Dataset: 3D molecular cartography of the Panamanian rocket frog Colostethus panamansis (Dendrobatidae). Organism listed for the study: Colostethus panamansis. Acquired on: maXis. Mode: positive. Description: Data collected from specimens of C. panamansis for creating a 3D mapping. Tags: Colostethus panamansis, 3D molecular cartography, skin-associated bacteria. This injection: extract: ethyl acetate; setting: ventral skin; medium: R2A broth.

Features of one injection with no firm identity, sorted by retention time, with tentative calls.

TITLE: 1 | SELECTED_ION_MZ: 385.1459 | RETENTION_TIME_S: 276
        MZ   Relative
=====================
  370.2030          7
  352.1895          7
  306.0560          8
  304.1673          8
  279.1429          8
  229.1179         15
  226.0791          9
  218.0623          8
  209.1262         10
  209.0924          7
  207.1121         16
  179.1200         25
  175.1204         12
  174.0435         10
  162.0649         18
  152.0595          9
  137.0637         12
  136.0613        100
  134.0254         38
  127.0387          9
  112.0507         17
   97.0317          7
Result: No formula scored well. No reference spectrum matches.

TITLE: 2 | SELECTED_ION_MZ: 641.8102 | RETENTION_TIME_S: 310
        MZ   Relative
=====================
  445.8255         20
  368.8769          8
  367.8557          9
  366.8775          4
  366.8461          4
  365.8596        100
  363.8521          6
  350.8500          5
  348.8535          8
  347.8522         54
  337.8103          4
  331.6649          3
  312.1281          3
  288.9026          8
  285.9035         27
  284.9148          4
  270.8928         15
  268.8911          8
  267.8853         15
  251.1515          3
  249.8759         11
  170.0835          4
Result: Reads as inorganic or metal-containing ion.

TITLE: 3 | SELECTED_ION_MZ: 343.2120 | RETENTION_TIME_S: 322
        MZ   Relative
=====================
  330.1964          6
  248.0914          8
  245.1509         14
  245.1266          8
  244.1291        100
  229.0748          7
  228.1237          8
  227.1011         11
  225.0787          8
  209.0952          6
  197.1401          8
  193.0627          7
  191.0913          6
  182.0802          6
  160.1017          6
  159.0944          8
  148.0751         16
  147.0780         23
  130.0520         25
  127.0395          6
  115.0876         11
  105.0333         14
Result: Fragments with one fitting formula: 115.0876 C5H11N2O+. Candidate ion formulas, none certain: C19H27N4O2+ (80% of fragment height). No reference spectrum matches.
